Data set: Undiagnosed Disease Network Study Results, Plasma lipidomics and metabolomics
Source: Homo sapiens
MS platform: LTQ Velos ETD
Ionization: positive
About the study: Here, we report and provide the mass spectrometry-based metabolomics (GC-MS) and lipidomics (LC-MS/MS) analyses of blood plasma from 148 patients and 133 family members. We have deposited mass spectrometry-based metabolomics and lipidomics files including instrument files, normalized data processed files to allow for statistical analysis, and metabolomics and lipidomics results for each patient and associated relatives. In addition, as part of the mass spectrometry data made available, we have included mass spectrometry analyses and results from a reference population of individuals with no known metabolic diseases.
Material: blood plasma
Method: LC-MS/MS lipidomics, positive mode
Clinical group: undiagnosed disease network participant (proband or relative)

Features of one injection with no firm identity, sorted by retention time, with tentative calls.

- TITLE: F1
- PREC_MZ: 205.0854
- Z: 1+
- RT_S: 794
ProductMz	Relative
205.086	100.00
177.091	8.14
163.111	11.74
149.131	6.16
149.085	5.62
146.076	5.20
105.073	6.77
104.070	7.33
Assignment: Ion formula probably C12H13O3+. A better scan would help confirm this.

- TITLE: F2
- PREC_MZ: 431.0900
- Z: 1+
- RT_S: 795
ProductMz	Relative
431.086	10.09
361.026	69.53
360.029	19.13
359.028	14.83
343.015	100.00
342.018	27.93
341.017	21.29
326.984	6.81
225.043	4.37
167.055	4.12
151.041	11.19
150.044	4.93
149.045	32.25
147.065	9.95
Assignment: Reads as inorganic or metal-containing ion. A better scan would help confirm this. Estimated probability 0.78.

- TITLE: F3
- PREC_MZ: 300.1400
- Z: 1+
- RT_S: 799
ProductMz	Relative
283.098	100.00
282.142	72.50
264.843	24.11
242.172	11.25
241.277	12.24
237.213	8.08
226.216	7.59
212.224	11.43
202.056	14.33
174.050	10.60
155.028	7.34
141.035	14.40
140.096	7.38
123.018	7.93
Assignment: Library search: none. No confident formula.

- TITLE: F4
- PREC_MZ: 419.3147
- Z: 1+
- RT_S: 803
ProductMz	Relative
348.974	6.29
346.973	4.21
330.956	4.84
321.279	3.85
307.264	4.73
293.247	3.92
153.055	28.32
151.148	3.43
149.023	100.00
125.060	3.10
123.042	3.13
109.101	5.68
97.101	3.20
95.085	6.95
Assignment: Likely formula C26H42O4 ([M+H]+, ion C26H43O4+). Likely class: Benzene and substituted derivatives. Estimated probability 0.71.
Fragment ions: 307.264 C20H35O2+; 153.055 C8H9O3+; 149.023 C8H5O3+; 109.101 C8H13+; 95.085 C7H11+

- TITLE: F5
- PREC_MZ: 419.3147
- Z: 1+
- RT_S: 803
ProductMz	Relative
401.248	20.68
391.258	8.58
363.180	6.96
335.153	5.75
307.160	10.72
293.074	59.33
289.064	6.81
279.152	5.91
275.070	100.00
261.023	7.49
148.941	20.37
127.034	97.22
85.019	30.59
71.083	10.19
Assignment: The ion is C26H43O4+. A better scan would help confirm this. Much of the strong signal is not assigned to this ion.

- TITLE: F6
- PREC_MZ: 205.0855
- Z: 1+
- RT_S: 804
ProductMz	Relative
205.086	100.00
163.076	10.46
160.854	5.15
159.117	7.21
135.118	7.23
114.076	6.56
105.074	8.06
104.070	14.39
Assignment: Ion formula probably C12H13O3+. A better scan would help confirm this.

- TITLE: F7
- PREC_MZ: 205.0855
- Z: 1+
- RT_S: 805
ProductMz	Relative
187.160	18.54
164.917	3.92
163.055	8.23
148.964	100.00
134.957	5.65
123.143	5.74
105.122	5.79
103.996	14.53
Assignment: Ion formula probably C12H13O3+. A better scan would help confirm this. Much of the strong signal is not assigned to this ion.

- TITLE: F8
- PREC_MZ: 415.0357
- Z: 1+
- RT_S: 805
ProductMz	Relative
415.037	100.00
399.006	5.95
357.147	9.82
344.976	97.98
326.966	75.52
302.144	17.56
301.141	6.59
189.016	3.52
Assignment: Reads as inorganic or metal-containing ion. Estimated probability 0.80.

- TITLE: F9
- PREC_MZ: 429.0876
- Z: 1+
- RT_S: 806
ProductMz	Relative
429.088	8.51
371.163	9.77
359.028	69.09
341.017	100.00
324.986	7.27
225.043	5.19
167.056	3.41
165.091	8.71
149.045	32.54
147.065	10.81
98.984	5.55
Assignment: Reads as siloxane background ion. Estimated probability 0.95.

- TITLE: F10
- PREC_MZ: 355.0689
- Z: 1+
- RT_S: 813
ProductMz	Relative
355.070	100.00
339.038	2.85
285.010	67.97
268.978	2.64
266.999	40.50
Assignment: Reads as siloxane background ion. Estimated probability 0.95.

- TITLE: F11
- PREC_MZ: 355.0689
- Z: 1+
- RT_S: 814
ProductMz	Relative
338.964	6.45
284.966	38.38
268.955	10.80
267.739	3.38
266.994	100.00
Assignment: Reads as siloxane background ion. A better scan would help confirm this. Estimated probability 0.93.

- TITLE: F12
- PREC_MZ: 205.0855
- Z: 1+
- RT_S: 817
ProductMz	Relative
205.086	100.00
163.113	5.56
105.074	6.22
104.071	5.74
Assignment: Ion formula probably C12H13O3+. A better scan would help confirm this.

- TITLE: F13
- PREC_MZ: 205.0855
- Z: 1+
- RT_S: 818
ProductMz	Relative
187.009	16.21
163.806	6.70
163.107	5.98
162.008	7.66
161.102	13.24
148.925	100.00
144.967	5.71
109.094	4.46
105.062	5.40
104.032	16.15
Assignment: Ion formula probably C12H13O3+. A better scan would help confirm this. Much of the strong signal is not assigned to this ion.

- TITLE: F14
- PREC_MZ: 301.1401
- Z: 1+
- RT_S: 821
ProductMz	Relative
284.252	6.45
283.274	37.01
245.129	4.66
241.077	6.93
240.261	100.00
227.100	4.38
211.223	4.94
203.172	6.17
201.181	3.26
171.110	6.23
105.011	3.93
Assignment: The ion is C16H22NaO4+. Another ion of the same compound would help confirm this.

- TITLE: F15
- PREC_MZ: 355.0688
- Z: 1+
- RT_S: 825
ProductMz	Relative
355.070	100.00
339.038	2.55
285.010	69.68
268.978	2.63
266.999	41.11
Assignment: Reads as siloxane background ion. Estimated probability 0.95.

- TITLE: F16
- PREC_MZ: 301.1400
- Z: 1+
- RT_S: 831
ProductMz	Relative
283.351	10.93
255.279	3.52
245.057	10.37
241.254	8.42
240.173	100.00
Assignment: The ion is C16H22NaO4+. Another ion of the same compound would help confirm this.

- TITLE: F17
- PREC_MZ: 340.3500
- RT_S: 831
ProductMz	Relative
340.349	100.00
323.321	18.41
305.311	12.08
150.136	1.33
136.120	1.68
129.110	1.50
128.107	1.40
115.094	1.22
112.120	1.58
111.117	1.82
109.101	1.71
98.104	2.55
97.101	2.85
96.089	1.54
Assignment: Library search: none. No confident formula. Small ions: 128.107 C7H14NO+, 111.117 C8H15+, 109.101 C8H13+, 97.101 C7H13+.

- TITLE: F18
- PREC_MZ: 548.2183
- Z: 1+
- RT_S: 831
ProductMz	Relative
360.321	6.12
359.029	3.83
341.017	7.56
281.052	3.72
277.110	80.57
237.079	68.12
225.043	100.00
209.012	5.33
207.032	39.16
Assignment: Reads as siloxane background ion. Estimated probability 0.95.

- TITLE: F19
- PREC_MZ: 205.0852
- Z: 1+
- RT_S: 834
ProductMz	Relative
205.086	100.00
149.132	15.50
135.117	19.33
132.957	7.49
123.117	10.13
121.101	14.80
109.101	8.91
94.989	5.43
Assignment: The ion is C12H13O3+. A better scan would help confirm this.

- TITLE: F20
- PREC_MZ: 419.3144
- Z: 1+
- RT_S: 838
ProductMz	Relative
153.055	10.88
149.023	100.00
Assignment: [M+H]+ of C26H42O4; a weak lead is Diisononyl phthalate, CC(C)CCCCCCOC(=O)c1ccccc1C(=O)OCCCCCCC(C)C or something close to it. Likely class: Benzene and substituted derivatives. Estimated probability 0.61.
Fragment ions: 153.055 C8H9O3+; 149.023 C8H5O3+
Ranked candidates for C26H42O4 [M+H]+: Diisononyl phthalate, CC(C)CCCCCCOC(=O)c1ccccc1C(=O)OCCCCCCC(C)C 61%; 2-(16-methylheptadecoxycarbonyl)benzoic acid, CC(C)CCCCCCCCCCCCCCCOC(=O)c1ccccc1C(=O)O 4%; 2-octadecoxycarbonylbenzoic acid, CCCCCCCCCCCCCCCCCCOC(=O)c1ccccc1C(=O)O 3%; other 32%

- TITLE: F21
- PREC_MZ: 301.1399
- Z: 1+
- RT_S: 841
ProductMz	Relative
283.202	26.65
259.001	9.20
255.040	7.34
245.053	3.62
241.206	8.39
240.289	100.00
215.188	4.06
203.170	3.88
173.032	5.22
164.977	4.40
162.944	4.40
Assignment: Ion formula probably C16H22NaO4+. A better scan would help confirm this.

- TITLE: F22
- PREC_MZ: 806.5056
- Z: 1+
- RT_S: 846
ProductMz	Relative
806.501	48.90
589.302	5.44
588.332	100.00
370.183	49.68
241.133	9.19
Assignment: Likely formula C48H69N3O6 ([M+Na]+, ion C48H69N3NaO6+). Likely class: Benzene and substituted derivatives. A better scan would help confirm this. Estimated probability 0.75.
Fragment ions: 806.501 precursor; 589.302 C36H42N2NaO4+; 588.332 C36H46NO6+; 241.133 C15H17N2O+
Ranked candidates for C48H69N3O6 [M+Na]+: Irganox 3114, CC(C)(C)c1cc(Cn2c(=O)n(Cc3cc(C(C)(C)C)c(O)c(C(C)(C)C)c3)c(=O)n(Cc3cc(C(C)(C)C)c(O)c(C(C)(C)C)c3)c2=O)cc(C(C)(C)C)c1O 30%; other 70%

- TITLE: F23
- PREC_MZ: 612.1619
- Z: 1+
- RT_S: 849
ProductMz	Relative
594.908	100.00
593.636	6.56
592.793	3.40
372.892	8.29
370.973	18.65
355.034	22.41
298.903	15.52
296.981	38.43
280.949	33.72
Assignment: Reads as siloxane background ion. A better scan would help confirm this. Estimated probability 0.93.

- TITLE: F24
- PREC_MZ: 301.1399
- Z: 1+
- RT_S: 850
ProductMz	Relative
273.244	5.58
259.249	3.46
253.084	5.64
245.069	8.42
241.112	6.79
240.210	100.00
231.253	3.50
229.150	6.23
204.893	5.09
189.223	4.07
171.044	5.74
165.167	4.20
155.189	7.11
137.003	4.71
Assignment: Ion formula probably C16H22NaO4+. A better scan would help confirm this.

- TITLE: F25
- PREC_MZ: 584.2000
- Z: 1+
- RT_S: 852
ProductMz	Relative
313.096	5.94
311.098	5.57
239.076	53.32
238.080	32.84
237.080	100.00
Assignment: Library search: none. Candidate ion formulas, none certain: C28H36NNaO9P+ (100% of fragment height).

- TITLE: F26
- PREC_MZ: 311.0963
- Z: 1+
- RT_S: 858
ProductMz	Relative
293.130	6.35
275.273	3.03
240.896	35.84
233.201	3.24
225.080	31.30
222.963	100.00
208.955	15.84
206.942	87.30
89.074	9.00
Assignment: Reads as siloxane background ion. A better scan would help confirm this. Estimated probability 0.93.

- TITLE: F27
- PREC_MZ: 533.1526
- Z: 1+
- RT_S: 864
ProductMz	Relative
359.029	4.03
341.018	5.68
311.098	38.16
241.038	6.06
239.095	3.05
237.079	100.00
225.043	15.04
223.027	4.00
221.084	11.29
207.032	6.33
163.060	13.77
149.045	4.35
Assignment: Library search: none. Candidate ion formulas, none certain: C20H29N4O11S+ (100% of fragment height).

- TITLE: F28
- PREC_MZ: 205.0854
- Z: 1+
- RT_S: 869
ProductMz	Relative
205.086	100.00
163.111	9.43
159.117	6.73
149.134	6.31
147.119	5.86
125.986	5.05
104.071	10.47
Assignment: Ion formula probably C12H13O3+. A better scan would help confirm this.

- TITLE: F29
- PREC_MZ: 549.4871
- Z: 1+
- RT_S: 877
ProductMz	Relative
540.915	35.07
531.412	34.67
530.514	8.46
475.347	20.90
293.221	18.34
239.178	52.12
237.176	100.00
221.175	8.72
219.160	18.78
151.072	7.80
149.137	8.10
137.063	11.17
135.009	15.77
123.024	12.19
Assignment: The ion is C35H65O4+. A better scan would help confirm this. Much of the strong signal is not assigned to this ion.
